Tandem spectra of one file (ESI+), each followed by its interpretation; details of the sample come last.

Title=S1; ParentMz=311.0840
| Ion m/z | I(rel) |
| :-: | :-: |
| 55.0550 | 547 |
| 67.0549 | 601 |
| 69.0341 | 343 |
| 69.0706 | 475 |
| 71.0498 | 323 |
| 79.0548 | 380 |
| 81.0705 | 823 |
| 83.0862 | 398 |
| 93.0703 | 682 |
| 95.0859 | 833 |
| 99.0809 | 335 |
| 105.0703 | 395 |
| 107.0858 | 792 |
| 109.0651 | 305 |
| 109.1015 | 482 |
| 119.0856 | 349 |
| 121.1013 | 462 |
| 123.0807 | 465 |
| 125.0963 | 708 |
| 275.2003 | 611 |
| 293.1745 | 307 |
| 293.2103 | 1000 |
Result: Fragments with one fitting formula: 107.0858 C8H11+, 95.0859 C7H11+, 93.0703 C7H9+, 81.0705 C6H9+, 67.0549 C5H7+. No confident formula. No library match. It comes off at 6.6 min.

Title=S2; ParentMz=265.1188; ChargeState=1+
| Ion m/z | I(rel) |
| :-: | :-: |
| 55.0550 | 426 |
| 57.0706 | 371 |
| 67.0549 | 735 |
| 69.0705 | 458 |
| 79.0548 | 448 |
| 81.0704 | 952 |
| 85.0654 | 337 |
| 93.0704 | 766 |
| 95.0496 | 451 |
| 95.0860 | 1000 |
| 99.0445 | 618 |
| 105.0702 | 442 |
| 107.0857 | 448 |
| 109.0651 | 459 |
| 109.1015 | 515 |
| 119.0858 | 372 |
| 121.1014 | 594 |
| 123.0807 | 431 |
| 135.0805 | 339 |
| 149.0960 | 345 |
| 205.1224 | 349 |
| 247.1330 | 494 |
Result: Ion formula C13H17N2O4+; adduct and structure open. A better scan would help confirm this. It comes off at 6.6 min.

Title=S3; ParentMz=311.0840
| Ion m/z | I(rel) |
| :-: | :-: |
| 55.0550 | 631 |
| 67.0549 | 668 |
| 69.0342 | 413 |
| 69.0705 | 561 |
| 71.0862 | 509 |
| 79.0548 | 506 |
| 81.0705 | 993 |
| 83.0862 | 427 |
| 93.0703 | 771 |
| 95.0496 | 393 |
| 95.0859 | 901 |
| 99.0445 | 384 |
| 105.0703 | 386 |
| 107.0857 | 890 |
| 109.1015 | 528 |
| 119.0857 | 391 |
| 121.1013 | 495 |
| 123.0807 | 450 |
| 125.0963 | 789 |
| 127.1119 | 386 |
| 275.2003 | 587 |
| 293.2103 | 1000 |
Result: Fragments with one fitting formula: 107.0857 C8H11+, 95.0859 C7H11+, 93.0703 C7H9+, 81.0705 C6H9+, 67.0549 C5H7+. No confident formula. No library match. It comes off at 6.6 min.

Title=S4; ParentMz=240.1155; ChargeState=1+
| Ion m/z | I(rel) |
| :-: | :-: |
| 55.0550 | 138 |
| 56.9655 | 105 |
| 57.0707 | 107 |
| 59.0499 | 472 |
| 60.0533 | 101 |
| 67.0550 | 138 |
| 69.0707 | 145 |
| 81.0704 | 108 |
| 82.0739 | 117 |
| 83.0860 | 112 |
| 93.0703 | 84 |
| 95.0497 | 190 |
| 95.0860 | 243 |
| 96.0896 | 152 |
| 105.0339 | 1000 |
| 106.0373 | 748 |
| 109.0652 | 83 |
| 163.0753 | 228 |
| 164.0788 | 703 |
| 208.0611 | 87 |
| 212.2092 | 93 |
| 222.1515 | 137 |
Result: Likely formula C13H18ClNO ([M+H]+, ion C13H19ClNO+). A better scan would help confirm this. It comes off at 6.6 min.

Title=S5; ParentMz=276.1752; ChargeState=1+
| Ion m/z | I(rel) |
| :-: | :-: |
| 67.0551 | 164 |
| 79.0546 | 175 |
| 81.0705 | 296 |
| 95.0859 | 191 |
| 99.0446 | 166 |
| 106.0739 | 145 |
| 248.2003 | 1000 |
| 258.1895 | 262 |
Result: Tentative composition C20H22N+. A better scan would help confirm this. It comes off at 6.6 min.

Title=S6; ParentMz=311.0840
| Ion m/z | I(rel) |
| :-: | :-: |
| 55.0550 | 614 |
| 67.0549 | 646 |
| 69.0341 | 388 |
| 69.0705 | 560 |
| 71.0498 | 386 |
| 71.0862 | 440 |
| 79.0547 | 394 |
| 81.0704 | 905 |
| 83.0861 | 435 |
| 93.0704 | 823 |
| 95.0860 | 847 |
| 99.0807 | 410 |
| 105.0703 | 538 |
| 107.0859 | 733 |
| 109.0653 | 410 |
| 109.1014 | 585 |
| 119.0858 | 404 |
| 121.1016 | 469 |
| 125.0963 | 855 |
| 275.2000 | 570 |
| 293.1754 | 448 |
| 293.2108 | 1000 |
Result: Fragments with one fitting formula: 107.0859 C8H11+, 95.0860 C7H11+, 93.0704 C7H9+, 81.0704 C6H9+, 67.0549 C5H7+. No confident formula. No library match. It comes off at 6.6 min.

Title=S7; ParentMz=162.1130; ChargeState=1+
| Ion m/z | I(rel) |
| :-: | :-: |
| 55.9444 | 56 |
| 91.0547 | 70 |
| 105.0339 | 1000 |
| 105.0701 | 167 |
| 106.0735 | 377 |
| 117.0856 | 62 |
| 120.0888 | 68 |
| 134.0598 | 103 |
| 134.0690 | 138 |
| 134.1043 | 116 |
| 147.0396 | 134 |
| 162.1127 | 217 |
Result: Ion formula C7H16NO3+; adduct and structure open. A better scan would help confirm this. Some main peaks are unassigned, so the spectrum may be mixed. It comes off at 6.6 min.

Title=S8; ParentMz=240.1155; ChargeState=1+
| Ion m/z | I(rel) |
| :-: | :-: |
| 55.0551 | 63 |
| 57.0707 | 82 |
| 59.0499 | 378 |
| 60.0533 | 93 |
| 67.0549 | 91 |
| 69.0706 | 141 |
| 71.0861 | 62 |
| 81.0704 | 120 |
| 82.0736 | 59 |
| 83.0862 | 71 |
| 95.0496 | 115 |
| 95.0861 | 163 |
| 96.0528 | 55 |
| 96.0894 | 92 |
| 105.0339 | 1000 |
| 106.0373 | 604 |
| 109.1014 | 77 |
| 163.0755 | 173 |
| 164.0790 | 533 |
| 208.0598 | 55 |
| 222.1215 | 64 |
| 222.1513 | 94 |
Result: Likely formula C13H18ClNO ([M+H]+, ion C13H19ClNO+). A better scan would help confirm this. It comes off at 6.6 min.

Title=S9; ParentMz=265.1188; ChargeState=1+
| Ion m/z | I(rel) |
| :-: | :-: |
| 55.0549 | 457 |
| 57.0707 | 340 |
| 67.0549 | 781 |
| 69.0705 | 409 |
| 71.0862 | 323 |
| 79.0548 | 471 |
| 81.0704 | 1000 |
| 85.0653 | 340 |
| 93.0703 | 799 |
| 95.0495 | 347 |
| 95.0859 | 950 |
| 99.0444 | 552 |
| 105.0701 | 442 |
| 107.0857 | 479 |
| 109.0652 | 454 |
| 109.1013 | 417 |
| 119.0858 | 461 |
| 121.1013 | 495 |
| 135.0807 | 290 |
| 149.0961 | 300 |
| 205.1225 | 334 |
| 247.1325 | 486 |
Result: Ion formula C13H17N2O4+; adduct and structure open. A better scan would help confirm this. It comes off at 6.6 min.

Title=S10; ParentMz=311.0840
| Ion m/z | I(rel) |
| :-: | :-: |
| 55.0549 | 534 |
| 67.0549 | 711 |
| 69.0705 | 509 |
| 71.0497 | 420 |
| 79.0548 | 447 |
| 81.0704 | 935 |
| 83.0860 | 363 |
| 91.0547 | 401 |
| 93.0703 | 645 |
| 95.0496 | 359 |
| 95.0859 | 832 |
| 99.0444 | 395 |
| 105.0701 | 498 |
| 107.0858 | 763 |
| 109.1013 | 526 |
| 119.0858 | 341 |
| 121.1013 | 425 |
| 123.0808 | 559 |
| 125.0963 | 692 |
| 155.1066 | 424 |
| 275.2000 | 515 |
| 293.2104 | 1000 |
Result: Fragments with one fitting formula: 107.0858 C8H11+, 95.0859 C7H11+, 93.0703 C7H9+, 81.0704 C6H9+, 67.0549 C5H7+. No confident formula. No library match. It comes off at 6.6 min.

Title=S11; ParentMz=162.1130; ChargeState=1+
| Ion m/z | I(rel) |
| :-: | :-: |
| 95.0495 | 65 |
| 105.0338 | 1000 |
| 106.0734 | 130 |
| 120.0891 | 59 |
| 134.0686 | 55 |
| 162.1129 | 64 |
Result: Ion formula C7H16NO3+; adduct and structure open. A better scan would help confirm this. Some main peaks are unassigned, so the spectrum may be mixed. It comes off at 6.6 min.

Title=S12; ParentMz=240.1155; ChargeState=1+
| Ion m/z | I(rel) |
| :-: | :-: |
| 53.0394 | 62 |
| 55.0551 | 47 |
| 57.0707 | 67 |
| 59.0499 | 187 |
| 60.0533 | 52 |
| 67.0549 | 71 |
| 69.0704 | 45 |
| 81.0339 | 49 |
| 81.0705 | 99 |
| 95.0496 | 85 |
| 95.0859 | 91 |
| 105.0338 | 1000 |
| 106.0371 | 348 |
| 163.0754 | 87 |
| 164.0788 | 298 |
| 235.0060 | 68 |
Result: Tentative composition C13H19ClNO+. A better scan would help confirm this. It comes off at 6.6 min.

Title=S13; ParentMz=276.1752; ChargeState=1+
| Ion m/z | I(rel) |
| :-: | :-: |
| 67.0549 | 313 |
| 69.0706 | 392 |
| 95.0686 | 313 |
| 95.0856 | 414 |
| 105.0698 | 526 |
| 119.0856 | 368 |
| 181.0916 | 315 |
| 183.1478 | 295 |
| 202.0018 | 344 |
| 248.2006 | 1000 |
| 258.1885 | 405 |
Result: Tentative composition C20H22N+. A better scan would help confirm this. It comes off at 6.6 min.

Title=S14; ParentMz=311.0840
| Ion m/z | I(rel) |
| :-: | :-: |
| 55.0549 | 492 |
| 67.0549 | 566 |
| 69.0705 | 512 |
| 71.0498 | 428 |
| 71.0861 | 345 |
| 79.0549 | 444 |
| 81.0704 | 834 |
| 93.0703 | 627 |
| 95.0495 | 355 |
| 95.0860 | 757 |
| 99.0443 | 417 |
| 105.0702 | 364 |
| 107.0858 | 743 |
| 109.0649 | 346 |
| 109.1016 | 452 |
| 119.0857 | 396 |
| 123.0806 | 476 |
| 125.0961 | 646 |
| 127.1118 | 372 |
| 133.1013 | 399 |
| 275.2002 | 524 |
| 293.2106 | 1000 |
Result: Fragments with one fitting formula: 107.0858 C8H11+, 95.0860 C7H11+, 93.0703 C7H9+, 81.0704 C6H9+, 67.0549 C5H7+. No confident formula. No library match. It comes off at 6.6 min.

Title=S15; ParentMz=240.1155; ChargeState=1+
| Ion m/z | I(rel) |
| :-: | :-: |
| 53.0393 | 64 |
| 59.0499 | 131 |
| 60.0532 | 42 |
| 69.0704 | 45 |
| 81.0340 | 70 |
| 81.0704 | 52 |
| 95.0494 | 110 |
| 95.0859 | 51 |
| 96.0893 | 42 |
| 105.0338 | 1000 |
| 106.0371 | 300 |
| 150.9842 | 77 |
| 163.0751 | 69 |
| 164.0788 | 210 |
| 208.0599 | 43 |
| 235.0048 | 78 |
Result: Tentative composition C13H19ClNO+. A better scan would help confirm this. It comes off at 6.6 min.

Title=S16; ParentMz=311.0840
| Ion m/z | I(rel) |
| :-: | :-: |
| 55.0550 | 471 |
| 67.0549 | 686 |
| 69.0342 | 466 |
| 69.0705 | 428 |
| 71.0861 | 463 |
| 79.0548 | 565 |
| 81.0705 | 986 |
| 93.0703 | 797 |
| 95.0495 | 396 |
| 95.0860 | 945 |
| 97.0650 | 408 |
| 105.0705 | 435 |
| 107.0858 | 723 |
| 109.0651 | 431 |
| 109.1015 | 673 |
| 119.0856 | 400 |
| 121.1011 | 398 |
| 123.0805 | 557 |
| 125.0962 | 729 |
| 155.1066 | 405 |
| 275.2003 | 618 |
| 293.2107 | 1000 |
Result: Fragments with one fitting formula: 107.0858 C8H11+, 95.0860 C7H11+, 93.0703 C7H9+, 81.0705 C6H9+, 67.0549 C5H7+. No confident formula. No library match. It comes off at 6.6 min.

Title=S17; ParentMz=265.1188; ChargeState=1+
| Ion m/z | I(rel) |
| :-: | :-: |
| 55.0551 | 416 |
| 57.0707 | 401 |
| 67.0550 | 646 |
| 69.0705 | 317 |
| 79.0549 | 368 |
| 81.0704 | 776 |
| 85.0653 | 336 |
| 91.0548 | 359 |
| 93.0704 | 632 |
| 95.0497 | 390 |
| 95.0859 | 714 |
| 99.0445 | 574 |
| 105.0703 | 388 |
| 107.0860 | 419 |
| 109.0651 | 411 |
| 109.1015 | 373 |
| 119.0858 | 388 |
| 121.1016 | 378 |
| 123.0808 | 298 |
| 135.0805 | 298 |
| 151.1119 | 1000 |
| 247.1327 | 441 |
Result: Ion formula C13H17N2O4+; adduct and structure open. A better scan would help confirm this. It comes off at 6.6 min.

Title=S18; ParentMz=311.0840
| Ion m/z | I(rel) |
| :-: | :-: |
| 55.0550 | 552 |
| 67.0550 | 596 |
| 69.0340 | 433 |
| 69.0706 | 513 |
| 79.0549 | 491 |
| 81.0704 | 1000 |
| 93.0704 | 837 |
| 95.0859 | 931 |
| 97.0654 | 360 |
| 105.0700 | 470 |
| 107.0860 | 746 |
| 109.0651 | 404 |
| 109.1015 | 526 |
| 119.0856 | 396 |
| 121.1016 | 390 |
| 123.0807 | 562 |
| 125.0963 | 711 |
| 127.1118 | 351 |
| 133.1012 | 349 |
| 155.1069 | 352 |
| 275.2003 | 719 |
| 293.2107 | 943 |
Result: Fragments with one fitting formula: 107.0860 C8H11+, 95.0859 C7H11+, 93.0704 C7H9+, 81.0704 C6H9+, 67.0550 C5H7+. No confident formula. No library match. It comes off at 6.6 min.

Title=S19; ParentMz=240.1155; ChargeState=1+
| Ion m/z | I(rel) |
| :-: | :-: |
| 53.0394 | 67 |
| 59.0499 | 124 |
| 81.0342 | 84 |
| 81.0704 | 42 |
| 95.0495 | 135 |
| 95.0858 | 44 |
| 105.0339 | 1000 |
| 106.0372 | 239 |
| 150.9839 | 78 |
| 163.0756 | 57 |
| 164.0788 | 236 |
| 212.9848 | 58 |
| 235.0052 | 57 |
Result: Tentative composition C13H19ClNO+. It comes off at 6.6 min.

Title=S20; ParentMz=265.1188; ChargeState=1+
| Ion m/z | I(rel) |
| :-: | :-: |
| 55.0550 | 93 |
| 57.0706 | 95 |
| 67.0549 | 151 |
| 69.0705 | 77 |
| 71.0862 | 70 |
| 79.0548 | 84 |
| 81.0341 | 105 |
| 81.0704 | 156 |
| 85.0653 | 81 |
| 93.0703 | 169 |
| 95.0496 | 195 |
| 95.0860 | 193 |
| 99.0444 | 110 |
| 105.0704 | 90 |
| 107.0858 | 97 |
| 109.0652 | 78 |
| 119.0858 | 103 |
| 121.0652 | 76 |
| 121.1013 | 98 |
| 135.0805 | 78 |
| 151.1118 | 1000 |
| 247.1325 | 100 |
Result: Ion formula C13H17N2O4+; adduct and structure open. A better scan would help confirm this. It comes off at 6.7 min.

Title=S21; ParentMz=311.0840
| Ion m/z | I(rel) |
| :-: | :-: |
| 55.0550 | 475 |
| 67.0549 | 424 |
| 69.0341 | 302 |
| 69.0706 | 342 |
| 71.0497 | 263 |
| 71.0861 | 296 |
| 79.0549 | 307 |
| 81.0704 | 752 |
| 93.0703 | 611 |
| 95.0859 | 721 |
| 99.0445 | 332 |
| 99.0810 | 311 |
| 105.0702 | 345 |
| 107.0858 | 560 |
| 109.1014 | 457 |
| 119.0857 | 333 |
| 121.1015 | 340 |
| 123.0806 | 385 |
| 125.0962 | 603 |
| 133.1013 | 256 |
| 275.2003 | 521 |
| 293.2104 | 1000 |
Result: Fragments with one fitting formula: 107.0858 C8H11+, 95.0859 C7H11+, 93.0703 C7H9+, 81.0704 C6H9+, 55.0550 C4H7+. No confident formula. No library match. It comes off at 6.7 min.

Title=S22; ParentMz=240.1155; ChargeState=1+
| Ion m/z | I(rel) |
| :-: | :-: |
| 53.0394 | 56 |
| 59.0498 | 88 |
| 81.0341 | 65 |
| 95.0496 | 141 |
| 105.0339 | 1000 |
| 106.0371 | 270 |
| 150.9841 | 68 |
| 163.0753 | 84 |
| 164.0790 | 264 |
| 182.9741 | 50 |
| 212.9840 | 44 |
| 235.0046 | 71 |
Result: Tentative composition C13H19ClNO+. A better scan would help confirm this. It comes off at 6.7 min.

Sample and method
Source given for the study: chemicals
Acquired on: Q Exactive Plus
This injection: time: 10080 min; material: carnitine; setting: Glass surface; dose: 100 uM
Data set: Swabbing Project Massive Documents data
